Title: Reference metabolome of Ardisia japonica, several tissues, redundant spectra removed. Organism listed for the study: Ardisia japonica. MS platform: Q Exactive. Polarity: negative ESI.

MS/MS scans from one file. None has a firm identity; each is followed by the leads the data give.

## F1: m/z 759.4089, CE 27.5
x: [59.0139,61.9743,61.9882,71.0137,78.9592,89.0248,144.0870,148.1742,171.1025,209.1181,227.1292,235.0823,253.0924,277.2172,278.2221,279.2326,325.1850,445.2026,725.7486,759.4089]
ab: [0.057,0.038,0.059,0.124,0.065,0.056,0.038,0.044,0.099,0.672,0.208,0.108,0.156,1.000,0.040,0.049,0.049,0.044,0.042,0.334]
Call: Fragments with one fitting formula: 171.1025 C9H15O3-, 89.0248 C3H5O3-, 71.0137 C3H3O2-, 59.0139 C2H3O2-.

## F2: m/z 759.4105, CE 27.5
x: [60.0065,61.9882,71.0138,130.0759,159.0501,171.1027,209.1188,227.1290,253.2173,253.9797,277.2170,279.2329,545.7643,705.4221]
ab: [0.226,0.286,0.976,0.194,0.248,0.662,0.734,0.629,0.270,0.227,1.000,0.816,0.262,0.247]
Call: Fragments with one fitting formula: 171.1027 C9H15O3-, 71.0138 C3H3O2-.

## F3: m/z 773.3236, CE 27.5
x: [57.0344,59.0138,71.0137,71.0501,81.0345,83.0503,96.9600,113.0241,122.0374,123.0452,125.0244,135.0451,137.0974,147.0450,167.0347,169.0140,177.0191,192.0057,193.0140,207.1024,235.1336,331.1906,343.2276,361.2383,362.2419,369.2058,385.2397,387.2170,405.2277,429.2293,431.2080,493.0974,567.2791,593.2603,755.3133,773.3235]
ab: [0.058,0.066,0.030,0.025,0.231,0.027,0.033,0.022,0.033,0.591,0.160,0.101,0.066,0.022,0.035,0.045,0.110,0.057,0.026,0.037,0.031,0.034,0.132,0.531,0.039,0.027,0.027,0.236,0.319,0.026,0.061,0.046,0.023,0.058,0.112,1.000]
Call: C36H53O18-; most likely C36H54O18 as [M-H]-. No structure assigned.
Annotated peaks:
773.3235: precursor
755.3133: C36H51O17-
593.2603: C30H41O12-
431.2080: C24H31O7-
429.2293: C25H33O6-
405.2277: C23H33O6-
387.2170: C23H31O5-
385.2397: C24H33O4-
361.2383: C22H33O4-
343.2276: C22H31O3-
331.1906: C20H27O4-
235.1336: C14H19O3-
207.1024: C12H15O3-
193.0140: C9H5O5-
177.0191: C9H5O4-
169.0140: C7H5O5-
167.0347: C8H7O4-
137.0974: C9H13O-
135.0451: C8H7O2-
125.0244: C6H5O3-
123.0452: C7H7O2-
83.0503: C5H7O-
81.0345: C5H5O-
71.0501: C4H7O-
71.0137: C3H3O2-
59.0138: C2H3O2-
57.0344: C3H5O-

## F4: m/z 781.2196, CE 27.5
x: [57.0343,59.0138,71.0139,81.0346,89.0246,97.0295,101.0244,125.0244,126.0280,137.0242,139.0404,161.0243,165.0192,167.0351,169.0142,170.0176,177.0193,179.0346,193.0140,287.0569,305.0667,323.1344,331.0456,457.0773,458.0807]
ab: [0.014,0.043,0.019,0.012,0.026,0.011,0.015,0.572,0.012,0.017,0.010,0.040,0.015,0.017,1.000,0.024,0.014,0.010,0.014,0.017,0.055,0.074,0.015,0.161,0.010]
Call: Tentative composition C35H41O20-.
Annotated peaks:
457.0773: C22H17O11-
323.1344: C13H23O9-
305.0667: C15H13O7-
169.0142: C7H5O5-
161.0243: C9H5O3-
125.0244: C6H5O3-
59.0138: C2H3O2-

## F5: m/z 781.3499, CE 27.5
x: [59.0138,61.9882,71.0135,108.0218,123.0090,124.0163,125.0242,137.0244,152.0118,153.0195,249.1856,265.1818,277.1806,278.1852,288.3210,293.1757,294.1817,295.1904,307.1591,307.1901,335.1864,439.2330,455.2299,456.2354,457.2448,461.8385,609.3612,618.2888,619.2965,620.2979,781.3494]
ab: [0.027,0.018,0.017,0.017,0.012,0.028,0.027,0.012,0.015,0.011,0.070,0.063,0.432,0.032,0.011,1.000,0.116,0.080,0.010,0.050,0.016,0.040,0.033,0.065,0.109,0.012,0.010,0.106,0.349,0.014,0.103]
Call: Losses from the precursor: C6H10O5 to 619.2965, C12H20O10 to 457.2448.

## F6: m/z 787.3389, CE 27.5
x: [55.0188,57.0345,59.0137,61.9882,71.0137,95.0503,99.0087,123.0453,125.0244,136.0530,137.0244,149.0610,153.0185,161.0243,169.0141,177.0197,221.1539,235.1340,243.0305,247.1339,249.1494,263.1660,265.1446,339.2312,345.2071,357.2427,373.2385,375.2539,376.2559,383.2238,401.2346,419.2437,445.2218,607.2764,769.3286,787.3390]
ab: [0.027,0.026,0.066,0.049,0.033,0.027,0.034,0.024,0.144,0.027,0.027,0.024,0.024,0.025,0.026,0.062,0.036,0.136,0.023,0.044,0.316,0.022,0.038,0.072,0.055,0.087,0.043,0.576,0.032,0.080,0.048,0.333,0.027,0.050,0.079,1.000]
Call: Tentative composition C37H55O18-.
Annotated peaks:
787.3390: precursor
769.3286: C37H53O17-
607.2764: C31H43O12-
419.2437: C24H35O6-
401.2346: C24H33O5-
383.2238: C24H31O4-
375.2539: C23H35O4-
373.2385: C23H33O4-
357.2427: C23H33O3-
345.2071: C21H29O4-
265.1446: C15H21O4-
249.1494: C15H21O3-
247.1339: C15H19O3-
235.1340: C14H19O3-
221.1539: C14H21O2-
177.0197: C9H5O4-
169.0141: C7H5O5-
161.0243: C9H5O3-
153.0185: C7H5O4-
149.0610: C9H9O2-
137.0244: C7H5O3-
125.0244: C6H5O3-
123.0453: C7H7O2-
99.0087: C4H3O3-
95.0503: C6H7O-
71.0137: C3H3O2-
59.0137: C2H3O2-
57.0345: C3H5O-
55.0188: C3H3O-

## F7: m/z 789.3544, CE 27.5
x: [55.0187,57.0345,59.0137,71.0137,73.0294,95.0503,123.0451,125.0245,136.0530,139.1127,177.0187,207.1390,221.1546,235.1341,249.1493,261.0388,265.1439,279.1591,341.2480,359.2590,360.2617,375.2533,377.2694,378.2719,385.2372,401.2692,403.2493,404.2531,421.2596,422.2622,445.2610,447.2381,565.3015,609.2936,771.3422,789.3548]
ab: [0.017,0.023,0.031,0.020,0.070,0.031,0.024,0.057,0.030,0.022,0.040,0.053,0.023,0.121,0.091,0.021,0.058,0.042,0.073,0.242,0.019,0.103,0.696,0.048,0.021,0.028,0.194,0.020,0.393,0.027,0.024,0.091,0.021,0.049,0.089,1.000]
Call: Tentative composition C37H57O18-.
Annotated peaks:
789.3548: precursor
609.2936: C31H45O12-
447.2381: C25H35O7-
421.2596: C24H37O6-
403.2493: C24H35O5-
401.2692: C25H37O4-
377.2694: C23H37O4-
375.2533: C23H35O4-
359.2590: C23H35O3-
341.2480: C23H33O2-
265.1439: C15H21O4-
249.1493: C15H21O3-
235.1341: C14H19O3-
207.1390: C13H19O2-
177.0187: C9H5O4-
125.0245: C6H5O3-
95.0503: C6H7O-
73.0294: C3H5O2-
59.0137: C2H3O2-

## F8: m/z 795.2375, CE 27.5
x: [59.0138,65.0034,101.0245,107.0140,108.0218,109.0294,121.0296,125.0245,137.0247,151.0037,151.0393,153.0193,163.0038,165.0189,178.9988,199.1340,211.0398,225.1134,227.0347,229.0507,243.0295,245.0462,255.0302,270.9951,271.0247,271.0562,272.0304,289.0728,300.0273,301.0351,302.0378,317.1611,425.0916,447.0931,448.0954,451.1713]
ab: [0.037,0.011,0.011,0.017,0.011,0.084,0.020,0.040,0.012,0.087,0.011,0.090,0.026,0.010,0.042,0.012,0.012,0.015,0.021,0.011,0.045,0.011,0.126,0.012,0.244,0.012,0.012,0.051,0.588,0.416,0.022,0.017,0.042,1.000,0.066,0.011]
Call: Tentative composition C36H43O20-.
Annotated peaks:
447.0931: C21H19O11-
301.0351: C15H9O7-
300.0273: C15H8O7-•
289.0728: C15H13O6-
243.0295: C13H7O5-
153.0193: C7H5O4-
125.0245: C6H5O3-
109.0294: C6H5O2-

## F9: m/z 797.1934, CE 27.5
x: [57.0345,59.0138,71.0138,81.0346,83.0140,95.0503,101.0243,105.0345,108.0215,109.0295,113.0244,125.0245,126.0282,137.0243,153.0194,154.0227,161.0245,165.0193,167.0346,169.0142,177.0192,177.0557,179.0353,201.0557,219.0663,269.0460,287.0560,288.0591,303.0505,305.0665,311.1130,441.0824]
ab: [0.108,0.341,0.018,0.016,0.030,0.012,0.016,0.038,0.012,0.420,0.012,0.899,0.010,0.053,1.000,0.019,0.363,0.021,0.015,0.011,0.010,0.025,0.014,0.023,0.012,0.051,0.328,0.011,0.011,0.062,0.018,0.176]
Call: Fragments with one fitting formula: 125.0245 C6H5O3-, 109.0295 C6H5O2-, 59.0138 C2H3O2-, 57.0345 C3H5O-.

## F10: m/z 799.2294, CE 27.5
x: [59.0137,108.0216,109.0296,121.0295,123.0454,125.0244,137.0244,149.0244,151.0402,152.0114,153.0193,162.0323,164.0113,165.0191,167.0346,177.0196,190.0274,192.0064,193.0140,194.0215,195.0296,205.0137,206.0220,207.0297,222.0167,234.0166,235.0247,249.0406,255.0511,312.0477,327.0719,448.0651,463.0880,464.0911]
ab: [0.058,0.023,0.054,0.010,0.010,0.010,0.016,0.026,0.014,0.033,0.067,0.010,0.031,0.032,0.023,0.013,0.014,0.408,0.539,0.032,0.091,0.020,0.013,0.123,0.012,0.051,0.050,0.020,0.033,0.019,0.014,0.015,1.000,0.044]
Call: Tentative composition C35H43O21-.
Annotated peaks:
463.0880: C21H19O12-
235.0247: C11H7O6-
207.0297: C10H7O5-
195.0296: C9H7O5-
193.0140: C9H5O5-
153.0193: C7H5O4-
109.0296: C6H5O2-
59.0137: C2H3O2-

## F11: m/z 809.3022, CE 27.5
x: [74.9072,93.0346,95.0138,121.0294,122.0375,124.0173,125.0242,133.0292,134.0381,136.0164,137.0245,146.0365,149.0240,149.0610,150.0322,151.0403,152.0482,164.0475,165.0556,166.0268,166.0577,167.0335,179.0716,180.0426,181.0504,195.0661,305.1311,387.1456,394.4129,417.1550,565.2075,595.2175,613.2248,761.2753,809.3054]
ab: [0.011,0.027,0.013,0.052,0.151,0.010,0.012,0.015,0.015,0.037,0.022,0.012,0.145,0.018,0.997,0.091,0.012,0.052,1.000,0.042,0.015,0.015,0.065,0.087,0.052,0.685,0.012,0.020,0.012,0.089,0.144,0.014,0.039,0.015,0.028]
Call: [M-H]- of C42H50O16; a weak lead is COc1cc(C(O)C(CO)Oc2c(OC)cc(C3OCC4C(c5cc(OC)c(OC(CO)C(O)c6ccc(O)c(OC)c6)c(OC)c5)OCC34)cc2OC)ccc1O or something close to it.
Possible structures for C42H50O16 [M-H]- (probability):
17% COc1cc(C(O)C(CO)Oc2c(OC)cc(C3OCC4C(c5cc(OC)c(OC(CO)C(O)c6ccc(O)c(OC)c6)c(OC)c5)OCC34)cc2OC)ccc1O
8% COc1cc(C(O)C(CO)Oc2ccc(C(O)C(CO)Oc3c(OC)cc(C4OCC5C(c6cc(OC)c(O)c(OC)c6)OCC45)cc3OC)cc2OC)ccc1O
3% COc1cc(C(O)C(CO)Oc2c(OC)cc(C3OCC4C(c5cc(OC)c(OC(CO)C(O)c6cccc(O)c6OC)c(OC)c5)OCC34)cc2OC)ccc1O
72% other
Annotated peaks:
809.3054: precursor
565.2075: C31H33O10-
417.1550: C22H25O8-
195.0661: C10H11O4-
181.0504: C9H9O4-
179.0716: C10H11O3-
165.0556: C9H9O3-
151.0403: C8H7O3-
150.0322: C8H6O3-•
149.0240: C8H5O3-
122.0375: C7H6O2-•
121.0294: C7H5O2-

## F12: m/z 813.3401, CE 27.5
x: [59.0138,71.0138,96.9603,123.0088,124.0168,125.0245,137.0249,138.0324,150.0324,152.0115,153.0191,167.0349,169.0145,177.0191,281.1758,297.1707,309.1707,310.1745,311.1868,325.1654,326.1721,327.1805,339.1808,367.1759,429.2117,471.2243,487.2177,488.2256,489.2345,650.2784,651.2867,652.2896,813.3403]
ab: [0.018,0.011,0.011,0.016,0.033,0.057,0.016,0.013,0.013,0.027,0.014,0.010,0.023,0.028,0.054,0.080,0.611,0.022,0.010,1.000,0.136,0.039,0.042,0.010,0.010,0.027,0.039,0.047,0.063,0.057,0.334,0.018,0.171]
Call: Losses from the precursor: C6H10O5 to 651.2867. Fragments with one fitting formula: 125.0245 C6H5O3-.

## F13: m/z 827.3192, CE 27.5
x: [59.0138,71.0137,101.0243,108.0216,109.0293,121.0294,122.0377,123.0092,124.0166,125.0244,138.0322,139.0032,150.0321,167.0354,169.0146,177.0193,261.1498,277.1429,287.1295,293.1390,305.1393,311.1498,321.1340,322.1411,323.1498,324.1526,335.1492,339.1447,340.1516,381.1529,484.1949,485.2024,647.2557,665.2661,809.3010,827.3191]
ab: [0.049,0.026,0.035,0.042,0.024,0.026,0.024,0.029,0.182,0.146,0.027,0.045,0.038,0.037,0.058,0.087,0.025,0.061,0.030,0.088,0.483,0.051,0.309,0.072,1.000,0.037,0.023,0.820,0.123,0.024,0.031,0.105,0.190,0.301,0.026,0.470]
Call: Losses from the precursor: C6H10O5 to 665.2661, C6H12O6 to 647.2557. Fragments with one fitting formula: 125.0244 C6H5O3-.

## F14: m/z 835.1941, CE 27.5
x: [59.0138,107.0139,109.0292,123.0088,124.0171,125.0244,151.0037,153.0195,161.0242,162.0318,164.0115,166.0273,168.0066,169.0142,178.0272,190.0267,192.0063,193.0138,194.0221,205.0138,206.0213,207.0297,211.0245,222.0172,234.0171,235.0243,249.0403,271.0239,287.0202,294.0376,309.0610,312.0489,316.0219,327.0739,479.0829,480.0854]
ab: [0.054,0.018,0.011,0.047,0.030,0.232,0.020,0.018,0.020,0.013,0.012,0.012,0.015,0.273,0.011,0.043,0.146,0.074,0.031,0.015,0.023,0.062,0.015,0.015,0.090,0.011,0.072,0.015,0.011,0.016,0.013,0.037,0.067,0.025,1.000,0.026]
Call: C37H39O22-; most likely C37H40O22 as [M-H]-. No structure assigned.
Annotated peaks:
479.0829: C21H19O13-
249.0403: C12H9O6-
207.0297: C10H7O5-
193.0138: C9H5O5-
169.0142: C7H5O5-
125.0244: C6H5O3-
59.0138: C2H3O2-

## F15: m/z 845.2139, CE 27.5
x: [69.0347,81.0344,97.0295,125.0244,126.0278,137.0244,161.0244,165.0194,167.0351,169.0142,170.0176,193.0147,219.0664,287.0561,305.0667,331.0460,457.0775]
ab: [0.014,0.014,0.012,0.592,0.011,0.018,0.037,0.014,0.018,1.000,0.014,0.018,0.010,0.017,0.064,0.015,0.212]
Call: Tentative composition C39H41O21-.
Annotated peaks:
457.0775: C22H17O11-
305.0667: C15H13O7-
169.0142: C7H5O5-
125.0244: C6H5O3-

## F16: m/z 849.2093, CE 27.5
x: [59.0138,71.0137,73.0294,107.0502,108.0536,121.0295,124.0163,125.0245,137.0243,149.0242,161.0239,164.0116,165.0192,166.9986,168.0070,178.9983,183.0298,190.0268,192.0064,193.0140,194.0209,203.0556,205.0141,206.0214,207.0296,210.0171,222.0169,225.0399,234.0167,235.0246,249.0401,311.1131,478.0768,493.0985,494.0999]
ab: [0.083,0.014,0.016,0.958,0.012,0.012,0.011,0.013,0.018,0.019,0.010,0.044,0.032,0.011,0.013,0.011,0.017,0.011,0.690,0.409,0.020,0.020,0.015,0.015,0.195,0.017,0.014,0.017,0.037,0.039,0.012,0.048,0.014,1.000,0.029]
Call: Tentative composition C38H41O22-.
Annotated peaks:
493.0985: C22H21O13-
311.1131: C15H19O7-
207.0296: C10H7O5-
193.0140: C9H5O5-
107.0502: C7H7O-
59.0138: C2H3O2-
